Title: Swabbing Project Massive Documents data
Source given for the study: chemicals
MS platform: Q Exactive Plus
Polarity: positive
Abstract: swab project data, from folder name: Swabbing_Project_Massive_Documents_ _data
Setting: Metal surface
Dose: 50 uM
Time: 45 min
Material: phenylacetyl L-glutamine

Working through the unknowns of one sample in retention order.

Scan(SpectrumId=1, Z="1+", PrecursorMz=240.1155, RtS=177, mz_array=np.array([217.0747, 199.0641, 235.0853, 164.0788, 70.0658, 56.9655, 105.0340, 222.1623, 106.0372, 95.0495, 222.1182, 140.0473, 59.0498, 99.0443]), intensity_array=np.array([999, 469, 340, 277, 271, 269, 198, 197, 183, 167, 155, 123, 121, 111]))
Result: Fragments with one fitting formula: 70.0658 C4H8N+, 59.0498 C3H7O+. No formula scored well. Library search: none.

Scan(SpectrumId=2, Z="1+", PrecursorMz=265.1188, RtS=177, mz_array=np.array([191.0704, 99.0445, 247.1326, 95.0496, 105.0702, 119.0858, 93.0704, 111.0444, 109.0651, 147.0806, 205.1223, 145.1012, 187.1120, 131.0857]), intensity_array=np.array([999, 502, 465, 340, 339, 322, 316, 284, 280, 277, 271, 265, 258, 242]), assignment=["C11H11O3+", "C5H7O2+", "", "C6H7O+", "C8H9+", "C9H11+", "C7H9+ (*Cc1ccccc1)", "C6H7O2+", "C7H9O+", "C10H11O+", "", "C11H13+", "", "C10H11+"])
Result: [M+H]+ of C13H16N2O4, probably Phenylacetylglutamine, NC(=O)CCC(NC(=O)Cc1ccccc1)C(=O)O. Likely class: Carboxylic acids and derivatives. A better scan would help confirm this.
Candidates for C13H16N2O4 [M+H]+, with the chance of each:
- Phenylacetylglutamine, NC(=O)CCC(NC(=O)Cc1ccccc1)C(=O)O: 0.75
- other: 0.25

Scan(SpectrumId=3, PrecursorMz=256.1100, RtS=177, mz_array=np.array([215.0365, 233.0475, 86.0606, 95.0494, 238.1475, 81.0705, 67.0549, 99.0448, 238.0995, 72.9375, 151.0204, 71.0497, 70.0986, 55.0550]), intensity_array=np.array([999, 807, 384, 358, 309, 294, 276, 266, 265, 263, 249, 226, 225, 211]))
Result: Reads as iron adduct ion (FeC10H25O2Na+).

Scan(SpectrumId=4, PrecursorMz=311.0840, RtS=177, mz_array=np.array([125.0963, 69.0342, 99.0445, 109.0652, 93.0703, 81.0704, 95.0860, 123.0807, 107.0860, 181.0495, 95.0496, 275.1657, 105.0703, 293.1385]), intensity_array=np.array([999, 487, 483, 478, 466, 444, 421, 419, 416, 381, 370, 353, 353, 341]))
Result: Fragments with one fitting formula: 107.0860 C8H11+, 105.0703 C8H9+, 95.0860 C7H11+, 93.0703 C7H9+, 81.0704 C6H9+, 69.0342 C4H5O+. Ranked ion formulas (unconfirmed): C18H16O3P+ (score 0.39, explains 82%); C19H16ClO2+ (score 0.21, explains 82%). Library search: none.

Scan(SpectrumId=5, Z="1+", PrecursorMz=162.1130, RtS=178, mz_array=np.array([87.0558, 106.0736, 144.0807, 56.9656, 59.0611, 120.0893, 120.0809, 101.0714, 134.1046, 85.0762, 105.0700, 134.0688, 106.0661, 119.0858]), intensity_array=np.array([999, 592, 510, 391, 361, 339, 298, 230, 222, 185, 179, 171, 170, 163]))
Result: Best ion formula, uncertain: C7H16NO3+. Much of the strong signal is not assigned to this ion.

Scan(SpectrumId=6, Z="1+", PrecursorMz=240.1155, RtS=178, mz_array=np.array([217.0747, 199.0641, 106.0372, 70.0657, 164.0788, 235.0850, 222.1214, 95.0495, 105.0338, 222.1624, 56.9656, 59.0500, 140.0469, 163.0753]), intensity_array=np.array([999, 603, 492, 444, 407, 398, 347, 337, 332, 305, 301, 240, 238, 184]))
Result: Fragments with one fitting formula: 70.0657 C4H8N+, 59.0500 C3H7O+. No formula scored well. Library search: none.

Scan(SpectrumId=7, Z="1+", PrecursorMz=265.1188, RtS=178, mz_array=np.array([191.0703, 99.0445, 247.1326, 93.0703, 95.0496, 105.0703, 119.0858, 205.1223, 147.0805, 109.0651, 91.0546, 111.0443, 121.0650, 187.1117]), intensity_array=np.array([999, 914, 700, 536, 470, 469, 467, 464, 400, 394, 380, 378, 370, 368]), assignment=["C11H11O3+", "C5H7O2+", "", "C7H9+ (*Cc1ccccc1)", "C6H7O+", "C8H9+", "C9H11+", "", "C10H11O+", "C7H9O+", "C7H7+ benzyl/tropylium", "C6H7O2+", "C8H9O+ (*C(=O)Cc1ccccc1)", ""])
Result: [M+H]+ of C13H16N2O4, probably Phenylacetylglutamine, NC(=O)CCC(NC(=O)Cc1ccccc1)C(=O)O. Likely class: Carboxylic acids and derivatives. A better scan would help confirm this.
Candidates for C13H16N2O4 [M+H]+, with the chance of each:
- Phenylacetylglutamine, NC(=O)CCC(NC(=O)Cc1ccccc1)C(=O)O: 0.75
- other: 0.25

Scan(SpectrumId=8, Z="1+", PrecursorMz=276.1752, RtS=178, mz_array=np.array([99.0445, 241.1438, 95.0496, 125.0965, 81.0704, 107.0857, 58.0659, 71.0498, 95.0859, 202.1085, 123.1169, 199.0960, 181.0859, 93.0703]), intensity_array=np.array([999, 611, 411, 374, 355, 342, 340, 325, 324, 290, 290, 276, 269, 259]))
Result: Fragments with one fitting formula: 123.1169 C9H15+, 95.0859 C7H11+, 93.0703 C7H9+, 81.0704 C6H9+, 71.0498 C4H7O+, 58.0659 C3H8N+. No formula scored well. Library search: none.
